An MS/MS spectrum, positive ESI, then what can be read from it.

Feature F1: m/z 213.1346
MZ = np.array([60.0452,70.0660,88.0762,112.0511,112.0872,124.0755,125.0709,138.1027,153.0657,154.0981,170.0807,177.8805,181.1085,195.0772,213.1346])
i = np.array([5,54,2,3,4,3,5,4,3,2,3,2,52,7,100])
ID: Precursor loses CH4O to 181.1085. C9H17N4O2+; most likely C9H16N4O2 as [M+H]+. No structure assigned. Retention time: 24 s.

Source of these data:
Source: Solanum tuberosum
MS platform: Orbitrap
Material: tuber skin (periderm)
Extract: methanol with 1% acetic acid
Tags: Solanum tuberosum, Colletotrichum coccodes, plant-pathogen interaction
